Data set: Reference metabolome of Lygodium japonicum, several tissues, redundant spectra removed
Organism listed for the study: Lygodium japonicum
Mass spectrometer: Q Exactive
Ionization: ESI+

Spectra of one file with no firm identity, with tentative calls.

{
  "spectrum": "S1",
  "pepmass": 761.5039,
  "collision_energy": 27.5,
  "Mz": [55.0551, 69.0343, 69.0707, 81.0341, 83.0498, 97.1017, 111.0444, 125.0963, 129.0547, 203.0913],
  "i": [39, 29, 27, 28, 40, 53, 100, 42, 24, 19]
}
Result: By mass alone: 129.0547 C6H9O3+, 125.0963 C8H13O+, 111.0444 C6H7O2+, 97.1017 C7H13+, 83.0498 C5H7O+, 81.0341 C5H5O+. No formula scored well. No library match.

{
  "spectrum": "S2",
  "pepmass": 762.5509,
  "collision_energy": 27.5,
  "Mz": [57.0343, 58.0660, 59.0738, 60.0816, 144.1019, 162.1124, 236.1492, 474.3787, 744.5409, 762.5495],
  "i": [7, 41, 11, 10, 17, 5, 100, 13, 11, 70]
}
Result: Precursor loses H2O to 744.5409. By mass alone: 144.1019 C7H14NO2+. No formula scored well. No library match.

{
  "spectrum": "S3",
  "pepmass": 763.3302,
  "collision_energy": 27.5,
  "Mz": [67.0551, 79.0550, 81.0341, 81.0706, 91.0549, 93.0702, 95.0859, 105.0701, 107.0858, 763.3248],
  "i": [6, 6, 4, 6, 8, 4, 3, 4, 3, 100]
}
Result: By mass alone: 107.0858 C8H11+, 105.0701 C8H9+, 95.0859 C7H11+, 93.0702 C7H9+, 91.0549 C7H7+, 81.0706 C6H9+, 81.0341 C5H5O+. No formula scored well. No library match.

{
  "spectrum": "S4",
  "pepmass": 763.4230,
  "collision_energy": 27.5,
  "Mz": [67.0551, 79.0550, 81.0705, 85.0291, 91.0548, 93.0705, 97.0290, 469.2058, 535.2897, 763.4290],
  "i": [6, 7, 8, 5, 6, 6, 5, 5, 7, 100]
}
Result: Tentative composition C39H64NaO13+.
Assigned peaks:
- m/z 67.0551 C5H7+
- m/z 79.0550 C6H7+
- m/z 81.0705 C6H9+
- m/z 85.0291 C4H5O2+
- m/z 91.0548 C7H7+
- m/z 93.0705 C7H9+
- m/z 97.0290 C5H5O2+
- m/z 469.2058 C21H34NaO10+
- m/z 763.4290 C39H64NaO13+ (precursor)

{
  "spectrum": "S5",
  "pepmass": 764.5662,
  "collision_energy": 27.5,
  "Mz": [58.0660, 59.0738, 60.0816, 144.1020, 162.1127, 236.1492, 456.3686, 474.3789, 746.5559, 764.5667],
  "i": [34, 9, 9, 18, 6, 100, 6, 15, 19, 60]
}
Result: Precursor loses H2O to 746.5559. By mass alone: 162.1127 C7H16NO3+, 144.1020 C7H14NO2+. No formula scored well. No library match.

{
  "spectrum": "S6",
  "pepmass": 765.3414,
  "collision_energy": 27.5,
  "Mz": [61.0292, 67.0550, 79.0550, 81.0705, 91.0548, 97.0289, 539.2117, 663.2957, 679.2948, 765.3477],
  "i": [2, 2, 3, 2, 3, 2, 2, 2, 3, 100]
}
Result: By mass alone: 97.0289 C5H5O2+, 91.0548 C7H7+, 81.0705 C6H9+. No formula scored well. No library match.

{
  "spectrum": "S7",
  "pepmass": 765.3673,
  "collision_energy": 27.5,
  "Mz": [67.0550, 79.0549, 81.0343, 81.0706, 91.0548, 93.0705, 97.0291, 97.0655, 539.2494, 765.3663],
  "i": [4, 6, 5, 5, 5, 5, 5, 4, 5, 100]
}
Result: By mass alone: 97.0655 C6H9O+, 97.0291 C5H5O2+, 93.0705 C7H9+, 91.0548 C7H7+, 81.0706 C6H9+, 79.0549 C6H7+, 67.0550 C5H7+. No formula scored well. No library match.

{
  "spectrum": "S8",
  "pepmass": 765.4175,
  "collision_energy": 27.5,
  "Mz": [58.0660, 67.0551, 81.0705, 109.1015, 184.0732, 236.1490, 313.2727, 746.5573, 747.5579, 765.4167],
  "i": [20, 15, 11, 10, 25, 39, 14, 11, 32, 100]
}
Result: By mass alone: 109.1015 C8H13+, 81.0705 C6H9+. No formula scored well. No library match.

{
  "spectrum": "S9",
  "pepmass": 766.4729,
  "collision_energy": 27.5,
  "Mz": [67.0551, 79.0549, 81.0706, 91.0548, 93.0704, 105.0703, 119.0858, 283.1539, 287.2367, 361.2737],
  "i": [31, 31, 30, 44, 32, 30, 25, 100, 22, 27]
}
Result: Likely formula C41H64O12 ([M+NH4]+, ion C41H68NO12+).
Assigned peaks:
- m/z 67.0551 C5H7+
- m/z 79.0549 C6H7+
- m/z 81.0706 C6H9+
- m/z 91.0548 C7H7+
- m/z 93.0704 C7H9+
- m/z 105.0703 C8H9+
- m/z 119.0858 C9H11+
- m/z 283.1539 C15H23O5+
- m/z 287.2367 C20H31O+
- m/z 361.2737 C23H37O3+

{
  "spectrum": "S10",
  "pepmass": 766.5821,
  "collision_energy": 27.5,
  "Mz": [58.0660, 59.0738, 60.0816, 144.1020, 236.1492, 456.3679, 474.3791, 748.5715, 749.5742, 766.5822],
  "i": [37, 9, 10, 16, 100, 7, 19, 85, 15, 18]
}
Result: Precursor loses H2O to 748.5715. By mass alone: 144.1020 C7H14NO2+. No formula scored well. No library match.

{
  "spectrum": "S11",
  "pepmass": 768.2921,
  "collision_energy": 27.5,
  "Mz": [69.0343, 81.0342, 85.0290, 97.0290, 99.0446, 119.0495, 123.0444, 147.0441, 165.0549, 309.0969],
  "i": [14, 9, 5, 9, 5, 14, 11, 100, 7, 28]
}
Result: By mass alone: 123.0444 C7H7O2+, 99.0446 C5H7O2+, 97.0290 C5H5O2+, 85.0290 C4H5O2+, 81.0342 C5H5O+. No formula scored well. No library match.

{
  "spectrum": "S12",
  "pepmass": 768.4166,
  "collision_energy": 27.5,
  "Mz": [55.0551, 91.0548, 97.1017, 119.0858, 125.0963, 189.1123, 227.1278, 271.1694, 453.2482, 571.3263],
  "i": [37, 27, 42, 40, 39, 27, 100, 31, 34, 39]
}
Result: Tentative composition C39H62NO14+.
Assigned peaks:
- m/z 55.0551 C4H7+
- m/z 91.0548 C7H7+
- m/z 97.1017 C7H13+
- m/z 119.0858 C9H11+
- m/z 125.0963 C8H13O+
- m/z 189.1123 C9H17O4+
- m/z 227.1278 C12H19O4+
- m/z 271.1694 C18H23O2+
- m/z 453.2482 C24H37O8+
- m/z 571.3263 C33H47O8+

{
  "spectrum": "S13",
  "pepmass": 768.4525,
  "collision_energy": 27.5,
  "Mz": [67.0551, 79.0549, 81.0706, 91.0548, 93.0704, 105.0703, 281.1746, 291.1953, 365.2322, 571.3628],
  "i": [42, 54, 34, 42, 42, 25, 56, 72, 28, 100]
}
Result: Likely formula C40H62O13 ([M+NH4]+, ion C40H66NO13+).
Assigned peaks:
- m/z 67.0551 C5H7+
- m/z 79.0549 C6H7+
- m/z 81.0706 C6H9+
- m/z 91.0548 C7H7+
- m/z 93.0704 C7H9+
- m/z 105.0703 C8H9+
- m/z 281.1746 C16H25O4+
- m/z 291.1953 C18H27O3+
- m/z 365.2322 C21H33O5+
- m/z 571.3628 C34H51O7+

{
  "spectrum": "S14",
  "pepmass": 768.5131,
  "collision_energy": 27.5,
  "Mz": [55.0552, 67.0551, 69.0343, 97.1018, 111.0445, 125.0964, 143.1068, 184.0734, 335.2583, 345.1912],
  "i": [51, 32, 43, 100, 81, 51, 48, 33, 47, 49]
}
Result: By mass alone: 143.1068 C8H15O2+, 125.0964 C8H13O+, 111.0445 C6H7O2+, 97.1018 C7H13+. No formula scored well. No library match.

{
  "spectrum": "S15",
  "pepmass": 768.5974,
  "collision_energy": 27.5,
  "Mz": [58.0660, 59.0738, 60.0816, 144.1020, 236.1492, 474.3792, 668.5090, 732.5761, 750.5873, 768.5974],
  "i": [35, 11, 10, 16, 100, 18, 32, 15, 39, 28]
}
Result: Precursor loses H2O to 750.5873, 2 H2O to 732.5761. By mass alone: 144.1020 C7H14NO2+. No formula scored well. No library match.

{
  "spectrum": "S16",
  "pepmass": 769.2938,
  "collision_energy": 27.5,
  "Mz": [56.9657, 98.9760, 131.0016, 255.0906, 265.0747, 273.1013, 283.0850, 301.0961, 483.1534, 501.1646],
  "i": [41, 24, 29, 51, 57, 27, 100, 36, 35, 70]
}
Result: No formula scored well. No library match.

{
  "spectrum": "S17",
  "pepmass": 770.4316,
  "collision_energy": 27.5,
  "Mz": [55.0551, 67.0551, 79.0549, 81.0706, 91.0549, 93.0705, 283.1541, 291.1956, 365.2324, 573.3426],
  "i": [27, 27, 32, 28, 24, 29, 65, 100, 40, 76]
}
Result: Likely formula C39H60O14 ([M+NH4]+, ion C39H64NO14+).
Assigned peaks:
- m/z 55.0551 C4H7+
- m/z 67.0551 C5H7+
- m/z 79.0549 C6H7+
- m/z 81.0706 C6H9+
- m/z 91.0549 C7H7+
- m/z 93.0705 C7H9+
- m/z 283.1541 C15H23O5+
- m/z 291.1956 C18H27O3+
- m/z 365.2324 C21H33O5+
- m/z 573.3426 C33H49O8+

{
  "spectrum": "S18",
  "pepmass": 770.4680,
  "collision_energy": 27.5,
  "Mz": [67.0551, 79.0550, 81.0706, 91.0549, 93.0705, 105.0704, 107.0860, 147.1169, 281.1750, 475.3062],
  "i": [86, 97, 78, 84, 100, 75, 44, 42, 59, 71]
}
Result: By mass alone: 147.1169 C11H15+, 107.0860 C8H11+, 105.0704 C8H9+, 93.0705 C7H9+, 91.0549 C7H7+, 81.0706 C6H9+, 79.0550 C6H7+. No formula scored well. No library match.

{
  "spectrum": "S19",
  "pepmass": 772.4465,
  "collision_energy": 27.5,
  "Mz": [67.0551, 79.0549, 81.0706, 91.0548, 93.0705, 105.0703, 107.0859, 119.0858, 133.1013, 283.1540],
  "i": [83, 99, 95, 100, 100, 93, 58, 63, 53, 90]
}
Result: Likely formula C39H62O14 ([M+NH4]+, ion C39H66NO14+).
Assigned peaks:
- m/z 67.0551 C5H7+
- m/z 79.0549 C6H7+
- m/z 81.0706 C6H9+
- m/z 91.0548 C7H7+
- m/z 93.0705 C7H9+
- m/z 105.0703 C8H9+
- m/z 107.0859 C8H11+
- m/z 119.0858 C9H11+
- m/z 133.1013 C10H13+
- m/z 283.1540 C15H23O5+

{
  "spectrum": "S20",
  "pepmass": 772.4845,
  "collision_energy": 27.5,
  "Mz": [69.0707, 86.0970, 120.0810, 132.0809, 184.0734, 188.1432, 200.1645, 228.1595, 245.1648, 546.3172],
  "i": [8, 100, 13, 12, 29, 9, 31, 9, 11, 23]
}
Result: By mass alone: 132.0809 C9H10N+, 120.0810 C8H10N+, 86.0970 C5H12N+. No formula scored well. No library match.

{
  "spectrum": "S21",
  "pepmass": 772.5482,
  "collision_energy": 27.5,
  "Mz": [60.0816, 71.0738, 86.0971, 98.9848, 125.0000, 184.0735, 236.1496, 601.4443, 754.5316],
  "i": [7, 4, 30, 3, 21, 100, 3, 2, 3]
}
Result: Likely the lipid PC 34:3;O (C42H78NO9P, [M+H]+).
Assigned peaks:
- m/z 60.0816 C3H10N+
- m/z 86.0971 C5H12N+
- m/z 125.0000 C2H6O4P+
- m/z 184.0735 C5H15NO4P+

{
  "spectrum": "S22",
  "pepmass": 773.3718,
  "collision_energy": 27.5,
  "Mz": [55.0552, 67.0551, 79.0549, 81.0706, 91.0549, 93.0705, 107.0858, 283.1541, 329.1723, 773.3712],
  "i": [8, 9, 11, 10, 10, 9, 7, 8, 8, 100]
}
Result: By mass alone: 107.0858 C8H11+, 93.0705 C7H9+, 91.0549 C7H7+, 81.0706 C6H9+, 79.0549 C6H7+. No formula scored well. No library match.

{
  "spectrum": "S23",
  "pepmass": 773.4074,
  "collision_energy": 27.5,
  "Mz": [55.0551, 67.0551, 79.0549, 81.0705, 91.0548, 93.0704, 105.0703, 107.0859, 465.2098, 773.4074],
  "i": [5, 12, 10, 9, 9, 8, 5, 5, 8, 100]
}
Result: Tentative composition C40H62NaO13+.
Assigned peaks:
- m/z 55.0551 C4H7+
- m/z 67.0551 C5H7+
- m/z 79.0549 C6H7+
- m/z 81.0705 C6H9+
- m/z 91.0548 C7H7+
- m/z 93.0704 C7H9+
- m/z 105.0703 C8H9+
- m/z 107.0859 C8H11+
- m/z 465.2098 C22H34NaO9+
- m/z 773.4074 C40H62NaO13+ (precursor)
Candidates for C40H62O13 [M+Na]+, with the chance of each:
- C=C1CC2CCC(O)C=CC(O)C3OC4CCC(CC(=O)CC5C(CC6OC(CCC1O2)CC(C)C6=C)OC(CC(O)CO)C5OC)OC4C(O)C3O 0.18
- C=C1CC2CCC(=O)CC3OC4C(O)CC(CCC(O)CC(=O)CC5C(CC6OC(CCC1O2)CC(C)C6=C)OC(CC(O)CO)C5OC)OC4C3O 0.06
- not listed 0.76

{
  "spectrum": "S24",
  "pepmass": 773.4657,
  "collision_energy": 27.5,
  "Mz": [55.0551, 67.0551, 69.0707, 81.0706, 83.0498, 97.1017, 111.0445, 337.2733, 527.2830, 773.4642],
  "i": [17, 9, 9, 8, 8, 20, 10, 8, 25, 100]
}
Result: By mass alone: 111.0445 C6H7O2+, 97.1017 C7H13+, 83.0498 C5H7O+, 81.0706 C6H9+. No formula scored well. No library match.

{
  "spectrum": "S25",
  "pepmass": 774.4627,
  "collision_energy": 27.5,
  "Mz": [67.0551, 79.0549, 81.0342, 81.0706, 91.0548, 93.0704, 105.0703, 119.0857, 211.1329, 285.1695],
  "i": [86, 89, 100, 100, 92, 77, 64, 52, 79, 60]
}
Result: Likely formula C39H64O14 ([M+NH4]+, ion C39H68NO14+).
Assigned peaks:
- m/z 67.0551 C5H7+
- m/z 79.0549 C6H7+
- m/z 81.0342 C5H5O+
- m/z 81.0706 C6H9+
- m/z 91.0548 C7H7+
- m/z 93.0704 C7H9+
- m/z 105.0703 C8H9+
- m/z 119.0857 C9H11+
- m/z 211.1329 C12H19O3+
- m/z 285.1695 C15H25O5+

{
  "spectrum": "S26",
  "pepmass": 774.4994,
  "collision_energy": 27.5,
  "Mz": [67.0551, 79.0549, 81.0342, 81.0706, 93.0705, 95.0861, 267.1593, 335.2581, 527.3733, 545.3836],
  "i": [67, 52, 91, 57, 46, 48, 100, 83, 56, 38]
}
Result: By mass alone: 95.0861 C7H11+, 93.0705 C7H9+, 81.0706 C6H9+, 81.0342 C5H5O+, 79.0549 C6H7+. No formula scored well. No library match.

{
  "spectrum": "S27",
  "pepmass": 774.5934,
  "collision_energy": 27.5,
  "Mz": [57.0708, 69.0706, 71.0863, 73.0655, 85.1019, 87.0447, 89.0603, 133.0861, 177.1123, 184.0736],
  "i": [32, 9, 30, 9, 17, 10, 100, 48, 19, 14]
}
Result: Tentatively CCCCCCCCCCCCCCCOCCOCCOCCOCCOCCOCCOCCOCCOCCOCCOCCOCCO or a related isomer (C39H80O13, [M+NH4]+). Class: Organooxygen compounds.
Assigned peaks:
- m/z 57.0708 C4H9+
- m/z 69.0706 C5H9+
- m/z 71.0863 C5H11+
- m/z 73.0655 C4H9O+
- m/z 85.1019 C6H13+
- m/z 87.0447 C4H7O2+
- m/z 89.0603 C4H9O2+
- m/z 133.0861 C6H13O3+
- m/z 177.1123 C8H17O4+
- m/z 184.0736 C9H12O4+•
Candidates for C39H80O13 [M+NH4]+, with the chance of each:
- CCCCCCCCCCCCCCCOCCOCCOCCOCCOCCOCCOCCOCCOCCOCCOCCOCCO 0.55
- not listed 0.45

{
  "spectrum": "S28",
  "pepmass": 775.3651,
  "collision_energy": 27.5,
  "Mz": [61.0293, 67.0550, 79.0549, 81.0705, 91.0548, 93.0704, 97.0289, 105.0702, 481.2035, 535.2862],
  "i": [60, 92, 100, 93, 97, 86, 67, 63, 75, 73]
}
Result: By mass alone: 105.0702 C8H9+, 97.0289 C5H5O2+, 93.0704 C7H9+, 91.0548 C7H7+, 81.0705 C6H9+, 79.0549 C6H7+. No formula scored well. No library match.

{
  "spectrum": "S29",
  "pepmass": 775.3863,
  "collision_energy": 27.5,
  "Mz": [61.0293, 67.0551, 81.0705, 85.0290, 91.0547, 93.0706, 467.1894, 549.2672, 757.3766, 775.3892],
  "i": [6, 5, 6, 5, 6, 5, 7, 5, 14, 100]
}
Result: Precursor loses H2O to 757.3766. By mass alone: 93.0706 C7H9+, 91.0547 C7H7+, 85.0290 C4H5O2+, 81.0705 C6H9+. No formula scored well. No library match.

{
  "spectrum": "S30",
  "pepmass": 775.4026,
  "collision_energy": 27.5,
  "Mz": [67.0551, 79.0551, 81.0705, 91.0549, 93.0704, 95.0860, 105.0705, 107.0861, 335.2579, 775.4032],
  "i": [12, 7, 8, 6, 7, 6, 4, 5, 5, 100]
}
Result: By mass alone: 107.0861 C8H11+, 105.0705 C8H9+, 95.0860 C7H11+, 93.0704 C7H9+, 91.0549 C7H7+, 81.0705 C6H9+. No formula scored well. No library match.
